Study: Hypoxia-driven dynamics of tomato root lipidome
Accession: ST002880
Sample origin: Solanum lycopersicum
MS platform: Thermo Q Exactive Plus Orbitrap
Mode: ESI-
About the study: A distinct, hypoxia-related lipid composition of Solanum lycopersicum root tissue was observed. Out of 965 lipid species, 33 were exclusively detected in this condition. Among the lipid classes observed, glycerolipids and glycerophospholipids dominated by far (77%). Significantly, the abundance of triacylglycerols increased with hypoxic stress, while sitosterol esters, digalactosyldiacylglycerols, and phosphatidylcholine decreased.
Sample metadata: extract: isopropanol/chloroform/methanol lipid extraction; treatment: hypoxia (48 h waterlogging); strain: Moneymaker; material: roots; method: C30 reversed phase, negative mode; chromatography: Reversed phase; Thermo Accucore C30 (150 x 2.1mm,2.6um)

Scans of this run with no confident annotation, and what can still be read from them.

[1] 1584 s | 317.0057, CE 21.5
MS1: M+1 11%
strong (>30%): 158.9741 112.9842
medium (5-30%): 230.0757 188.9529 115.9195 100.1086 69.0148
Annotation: Reads as inorganic or metal-containing ion.

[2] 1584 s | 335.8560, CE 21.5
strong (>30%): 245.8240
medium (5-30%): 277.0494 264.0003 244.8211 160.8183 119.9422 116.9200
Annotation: Reads as inorganic or metal-containing ion.

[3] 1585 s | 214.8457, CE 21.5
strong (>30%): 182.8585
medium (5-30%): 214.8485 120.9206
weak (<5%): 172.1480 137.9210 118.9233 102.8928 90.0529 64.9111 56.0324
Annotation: Reads as inorganic or metal-containing ion. This scan alone may not settle the call. The spectrum may be mixed.

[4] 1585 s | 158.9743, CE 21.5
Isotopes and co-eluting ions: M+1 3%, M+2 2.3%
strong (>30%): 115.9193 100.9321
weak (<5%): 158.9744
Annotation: Reads as inorganic or metal-containing ion.

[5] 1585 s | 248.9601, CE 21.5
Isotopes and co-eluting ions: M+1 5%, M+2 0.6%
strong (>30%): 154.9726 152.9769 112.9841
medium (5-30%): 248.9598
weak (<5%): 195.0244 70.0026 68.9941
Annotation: Reads as inorganic or metal-containing ion.

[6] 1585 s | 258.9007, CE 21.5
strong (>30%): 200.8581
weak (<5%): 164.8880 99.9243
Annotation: Reads as inorganic or metal-containing ion. This scan alone may not settle the call.

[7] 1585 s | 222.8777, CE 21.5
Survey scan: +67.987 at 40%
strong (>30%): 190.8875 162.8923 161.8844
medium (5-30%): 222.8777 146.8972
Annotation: Reads as inorganic or metal-containing ion.

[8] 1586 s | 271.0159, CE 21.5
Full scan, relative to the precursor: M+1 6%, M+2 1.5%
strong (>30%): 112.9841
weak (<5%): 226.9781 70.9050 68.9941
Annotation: Reads as inorganic or metal-containing ion.

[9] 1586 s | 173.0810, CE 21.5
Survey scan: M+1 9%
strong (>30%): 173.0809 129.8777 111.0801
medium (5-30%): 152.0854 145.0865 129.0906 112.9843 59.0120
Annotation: Precursor loses CO2 to 129.0906.

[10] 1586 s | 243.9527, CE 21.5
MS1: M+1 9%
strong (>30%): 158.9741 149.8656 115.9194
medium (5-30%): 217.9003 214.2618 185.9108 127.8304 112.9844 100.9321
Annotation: Reads as inorganic or metal-containing ion.

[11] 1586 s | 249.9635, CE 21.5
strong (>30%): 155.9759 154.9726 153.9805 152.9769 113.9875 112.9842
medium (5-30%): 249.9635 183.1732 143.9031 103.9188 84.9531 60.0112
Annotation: Reads as inorganic or metal-containing ion. The spectrum may be mixed.

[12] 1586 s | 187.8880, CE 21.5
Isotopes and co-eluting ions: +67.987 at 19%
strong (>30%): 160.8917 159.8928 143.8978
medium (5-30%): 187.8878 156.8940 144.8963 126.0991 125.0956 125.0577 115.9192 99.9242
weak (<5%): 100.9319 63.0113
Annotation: Reads as inorganic or metal-containing ion.

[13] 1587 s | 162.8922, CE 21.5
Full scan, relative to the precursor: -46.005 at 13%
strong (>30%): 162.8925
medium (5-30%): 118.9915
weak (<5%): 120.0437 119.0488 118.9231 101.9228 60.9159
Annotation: Reads as inorganic or metal-containing ion. This scan alone may not settle the call.

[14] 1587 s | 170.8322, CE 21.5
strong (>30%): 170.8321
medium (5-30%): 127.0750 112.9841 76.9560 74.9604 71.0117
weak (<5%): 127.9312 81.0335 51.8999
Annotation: Reads as inorganic or metal-containing ion. The spectrum may be mixed.

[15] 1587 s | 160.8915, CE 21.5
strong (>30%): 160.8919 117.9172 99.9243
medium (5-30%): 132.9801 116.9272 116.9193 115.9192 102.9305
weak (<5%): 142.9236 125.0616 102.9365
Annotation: Reads as inorganic or metal-containing ion. The spectrum may be mixed.

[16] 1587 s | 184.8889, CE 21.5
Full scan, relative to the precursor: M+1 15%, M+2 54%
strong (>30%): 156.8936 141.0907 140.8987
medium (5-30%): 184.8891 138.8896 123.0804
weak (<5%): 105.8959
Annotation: Precursor loses CO to 156.8936, CO2 to 140.8987.

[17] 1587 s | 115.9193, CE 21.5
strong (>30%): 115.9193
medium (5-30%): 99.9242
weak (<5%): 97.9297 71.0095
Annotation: Reads as inorganic or metal-containing ion. This scan alone may not settle the call.

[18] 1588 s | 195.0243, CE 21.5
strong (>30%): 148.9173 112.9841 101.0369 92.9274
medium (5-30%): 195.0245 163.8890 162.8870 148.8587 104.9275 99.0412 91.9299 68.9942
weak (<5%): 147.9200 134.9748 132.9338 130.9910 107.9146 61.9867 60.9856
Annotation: Reads as inorganic or metal-containing ion. The spectrum may be mixed.

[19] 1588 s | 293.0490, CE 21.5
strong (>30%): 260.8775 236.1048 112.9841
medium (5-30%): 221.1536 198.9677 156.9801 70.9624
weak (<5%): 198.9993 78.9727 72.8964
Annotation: Reads as inorganic or metal-containing ion. The spectrum may be mixed.

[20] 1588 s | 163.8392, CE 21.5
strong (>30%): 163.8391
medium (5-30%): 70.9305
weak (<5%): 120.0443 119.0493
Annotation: Reads as inorganic or metal-containing ion. This scan alone may not settle the call.

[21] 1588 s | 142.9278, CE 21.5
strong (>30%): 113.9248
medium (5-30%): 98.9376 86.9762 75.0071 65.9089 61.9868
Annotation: Reads as inorganic or metal-containing ion. This scan alone may not settle the call. The spectrum may be mixed.

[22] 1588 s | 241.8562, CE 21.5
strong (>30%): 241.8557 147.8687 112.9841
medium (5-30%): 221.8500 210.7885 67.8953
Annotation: Reads as inorganic or metal-containing ion.
